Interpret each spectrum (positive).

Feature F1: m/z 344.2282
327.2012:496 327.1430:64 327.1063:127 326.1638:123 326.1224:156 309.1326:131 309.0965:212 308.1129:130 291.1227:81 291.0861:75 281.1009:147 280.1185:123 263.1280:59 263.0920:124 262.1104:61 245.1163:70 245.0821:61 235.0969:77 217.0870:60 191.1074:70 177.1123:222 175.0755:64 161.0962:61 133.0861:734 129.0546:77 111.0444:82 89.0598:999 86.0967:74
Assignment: By mass alone: 129.0546 C6H9O3+, 111.0444 C6H7O2+, 89.0598 C4H9O2+, 86.0967 C5H12N+. No confident formula. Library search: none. tR 197 s.

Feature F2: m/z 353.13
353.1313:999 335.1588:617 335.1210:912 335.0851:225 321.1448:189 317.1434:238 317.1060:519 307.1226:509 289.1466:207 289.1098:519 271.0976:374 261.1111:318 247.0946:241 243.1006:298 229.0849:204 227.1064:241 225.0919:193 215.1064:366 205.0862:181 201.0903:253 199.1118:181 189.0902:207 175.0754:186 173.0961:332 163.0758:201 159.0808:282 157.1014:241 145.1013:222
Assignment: Reads as calcium adduct ion (CaC16H26N2O2Cl+). tR 198 s.

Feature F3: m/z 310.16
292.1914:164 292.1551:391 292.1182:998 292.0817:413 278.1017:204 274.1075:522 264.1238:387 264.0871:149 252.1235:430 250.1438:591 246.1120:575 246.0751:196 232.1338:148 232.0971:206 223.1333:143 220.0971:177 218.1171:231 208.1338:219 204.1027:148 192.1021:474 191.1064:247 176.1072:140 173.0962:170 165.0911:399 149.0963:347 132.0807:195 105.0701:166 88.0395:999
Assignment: By mass alone: 149.0963 C10H13O+, 132.0807 C9H10N+, 105.0701 C8H9+, 88.0395 C3H6NO2+. No confident formula. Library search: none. tR 199 s.

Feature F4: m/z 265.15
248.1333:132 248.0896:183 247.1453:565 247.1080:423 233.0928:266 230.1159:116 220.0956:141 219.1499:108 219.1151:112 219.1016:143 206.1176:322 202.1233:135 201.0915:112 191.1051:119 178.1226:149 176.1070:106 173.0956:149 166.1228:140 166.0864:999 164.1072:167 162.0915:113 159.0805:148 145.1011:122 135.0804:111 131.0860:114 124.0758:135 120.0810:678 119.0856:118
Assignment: By mass alone: 120.0810 C8H10N+. No confident formula. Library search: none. tR 199 s.

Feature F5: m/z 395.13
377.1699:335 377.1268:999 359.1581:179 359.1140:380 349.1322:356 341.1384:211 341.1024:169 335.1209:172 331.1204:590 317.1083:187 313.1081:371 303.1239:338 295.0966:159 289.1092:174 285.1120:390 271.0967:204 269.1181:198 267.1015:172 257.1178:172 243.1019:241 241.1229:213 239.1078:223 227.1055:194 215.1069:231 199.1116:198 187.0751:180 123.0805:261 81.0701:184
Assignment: By mass alone: 123.0805 C8H11O+, 81.0701 C6H9+. No confident formula. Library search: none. tR 200 s.

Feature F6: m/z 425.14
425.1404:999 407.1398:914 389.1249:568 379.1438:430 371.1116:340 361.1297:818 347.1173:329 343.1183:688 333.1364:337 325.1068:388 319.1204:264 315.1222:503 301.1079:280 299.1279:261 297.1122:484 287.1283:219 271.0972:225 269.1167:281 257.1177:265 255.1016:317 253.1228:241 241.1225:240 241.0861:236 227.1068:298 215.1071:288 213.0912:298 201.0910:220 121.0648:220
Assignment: Reads as calcium adduct ion (CaC15H31NO8S+). tR 200 s.

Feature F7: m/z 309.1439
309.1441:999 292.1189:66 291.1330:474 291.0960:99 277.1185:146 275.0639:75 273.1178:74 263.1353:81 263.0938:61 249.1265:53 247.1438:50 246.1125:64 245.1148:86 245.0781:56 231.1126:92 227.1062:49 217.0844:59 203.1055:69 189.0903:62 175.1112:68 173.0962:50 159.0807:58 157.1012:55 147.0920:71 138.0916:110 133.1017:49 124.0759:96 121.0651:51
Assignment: By mass alone: 147.0920 C9H11N2+, 138.0916 C8H12NO+, 124.0759 C7H10NO+, 121.0651 C8H9O+. No confident formula. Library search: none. tR 201 s.

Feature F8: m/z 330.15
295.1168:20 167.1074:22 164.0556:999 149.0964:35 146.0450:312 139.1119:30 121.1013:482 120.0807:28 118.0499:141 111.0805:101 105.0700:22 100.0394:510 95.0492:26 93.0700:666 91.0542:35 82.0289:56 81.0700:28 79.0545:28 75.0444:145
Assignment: By mass alone: 146.0450 C5H8NO4+, 118.0499 C4H8NO3+, 111.0805 C7H11O+, 100.0394 C4H6NO2+, 93.0700 C7H9+, 82.0289 C4H4NO+, 75.0444 C3H7O2+. No confident formula. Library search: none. tR 201 s.

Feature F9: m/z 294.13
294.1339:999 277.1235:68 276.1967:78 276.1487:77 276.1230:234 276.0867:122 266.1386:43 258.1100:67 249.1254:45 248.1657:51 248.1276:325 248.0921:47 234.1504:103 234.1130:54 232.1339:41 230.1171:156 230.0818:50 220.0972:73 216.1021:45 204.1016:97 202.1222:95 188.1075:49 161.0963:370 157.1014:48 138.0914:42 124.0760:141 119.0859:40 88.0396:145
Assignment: By mass alone: 138.0914 C8H12NO+, 124.0760 C7H10NO+, 119.0859 C9H11+, 88.0396 C3H6NO2+. No confident formula. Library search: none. tR 201 s.

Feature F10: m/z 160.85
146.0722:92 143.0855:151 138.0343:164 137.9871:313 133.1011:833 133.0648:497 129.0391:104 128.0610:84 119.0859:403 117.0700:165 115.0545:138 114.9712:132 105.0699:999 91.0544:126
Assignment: No confident formula. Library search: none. tR 202 s.

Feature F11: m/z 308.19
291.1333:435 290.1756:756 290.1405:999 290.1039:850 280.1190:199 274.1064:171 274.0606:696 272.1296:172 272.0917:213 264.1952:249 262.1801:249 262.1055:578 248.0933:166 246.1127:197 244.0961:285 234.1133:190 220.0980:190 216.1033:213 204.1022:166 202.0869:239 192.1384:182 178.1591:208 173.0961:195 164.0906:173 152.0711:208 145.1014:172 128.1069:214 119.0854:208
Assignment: By mass alone: 128.1069 C7H14NO+, 119.0854 C9H11+. No confident formula. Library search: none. tR 202 s.

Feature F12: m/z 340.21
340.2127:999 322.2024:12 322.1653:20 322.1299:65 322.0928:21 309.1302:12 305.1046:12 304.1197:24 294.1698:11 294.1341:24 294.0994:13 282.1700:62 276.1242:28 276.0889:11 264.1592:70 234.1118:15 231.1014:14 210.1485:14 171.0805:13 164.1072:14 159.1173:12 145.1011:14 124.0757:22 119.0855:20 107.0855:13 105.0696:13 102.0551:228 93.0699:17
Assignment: By mass alone: 124.0757 C7H10NO+, 119.0855 C9H11+, 107.0855 C8H11+, 105.0696 C8H9+, 102.0551 C4H8NO2+, 93.0699 C7H9+. No confident formula. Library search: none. tR 203 s.

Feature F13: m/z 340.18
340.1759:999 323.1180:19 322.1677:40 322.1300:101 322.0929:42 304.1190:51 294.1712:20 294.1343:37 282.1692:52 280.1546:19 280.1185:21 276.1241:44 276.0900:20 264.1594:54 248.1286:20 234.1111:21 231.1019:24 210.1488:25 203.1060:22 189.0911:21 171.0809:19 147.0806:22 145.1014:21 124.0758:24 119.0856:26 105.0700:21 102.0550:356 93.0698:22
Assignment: Reads as calcium adduct ion (CaC16H30NO4+). tR 203 s.

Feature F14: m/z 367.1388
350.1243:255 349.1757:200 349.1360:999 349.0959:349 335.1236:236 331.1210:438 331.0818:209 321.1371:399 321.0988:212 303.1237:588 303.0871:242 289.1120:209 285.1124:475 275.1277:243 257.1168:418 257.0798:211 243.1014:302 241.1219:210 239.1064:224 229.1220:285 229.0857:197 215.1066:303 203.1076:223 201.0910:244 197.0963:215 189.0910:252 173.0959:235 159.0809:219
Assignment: No confident formula. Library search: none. tR 204 s.

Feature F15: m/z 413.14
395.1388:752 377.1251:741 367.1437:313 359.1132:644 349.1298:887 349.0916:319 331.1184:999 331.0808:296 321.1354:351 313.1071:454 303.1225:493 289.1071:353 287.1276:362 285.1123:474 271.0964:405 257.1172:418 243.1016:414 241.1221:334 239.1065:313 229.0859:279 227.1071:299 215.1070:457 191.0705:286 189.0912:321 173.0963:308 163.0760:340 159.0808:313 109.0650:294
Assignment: Reads as calcium adduct ion (CaC14H31NO8S+). tR 204 s.

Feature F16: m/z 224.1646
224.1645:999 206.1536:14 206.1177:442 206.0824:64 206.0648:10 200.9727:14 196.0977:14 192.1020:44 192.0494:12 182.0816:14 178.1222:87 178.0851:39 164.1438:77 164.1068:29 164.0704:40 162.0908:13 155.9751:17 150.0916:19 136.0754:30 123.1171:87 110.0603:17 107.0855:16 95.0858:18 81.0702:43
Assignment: By mass alone: 164.1438 C11H18N+, 164.1068 C10H14NO+, 136.0754 C8H10NO+, 123.1171 C9H15+, 81.0702 C6H9+. No confident formula. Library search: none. tR 206 s.

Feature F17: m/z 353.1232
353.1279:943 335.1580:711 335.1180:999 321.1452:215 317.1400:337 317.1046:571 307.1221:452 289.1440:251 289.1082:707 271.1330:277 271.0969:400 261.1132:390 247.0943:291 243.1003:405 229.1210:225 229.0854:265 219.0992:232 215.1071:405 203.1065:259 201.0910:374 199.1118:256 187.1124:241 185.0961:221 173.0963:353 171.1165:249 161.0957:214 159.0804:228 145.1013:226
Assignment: No confident formula. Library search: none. tR 206 s.

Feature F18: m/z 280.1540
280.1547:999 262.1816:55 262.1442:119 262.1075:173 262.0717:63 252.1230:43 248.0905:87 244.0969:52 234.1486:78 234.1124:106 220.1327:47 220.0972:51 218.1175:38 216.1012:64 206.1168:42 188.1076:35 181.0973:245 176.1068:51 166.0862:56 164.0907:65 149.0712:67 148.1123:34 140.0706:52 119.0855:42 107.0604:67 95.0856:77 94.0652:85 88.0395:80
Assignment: By mass alone: 148.1123 C10H14N+, 140.0706 C7H10NO2+, 119.0855 C9H11+, 107.0604 C6H7N2+, 95.0856 C7H11+, 94.0652 C6H8N+, 88.0395 C3H6NO2+. No confident formula. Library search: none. tR 206 s.

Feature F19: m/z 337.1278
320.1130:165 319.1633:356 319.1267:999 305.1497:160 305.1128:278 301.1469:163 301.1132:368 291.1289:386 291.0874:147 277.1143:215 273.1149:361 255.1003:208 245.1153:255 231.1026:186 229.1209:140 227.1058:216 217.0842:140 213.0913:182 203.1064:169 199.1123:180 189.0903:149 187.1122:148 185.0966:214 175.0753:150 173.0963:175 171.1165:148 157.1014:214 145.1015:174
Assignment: By mass alone: 171.1165 C13H15+. No confident formula. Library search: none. tR 207 s.

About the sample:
Source given for the study: environmental samples
MS platform: Q Exactive
Material: seawater dissolved organic matter
Extract: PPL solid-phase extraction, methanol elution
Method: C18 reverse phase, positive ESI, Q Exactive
Latitude and longitude as deposited: 34.85 N, 121.43 W
Dataset: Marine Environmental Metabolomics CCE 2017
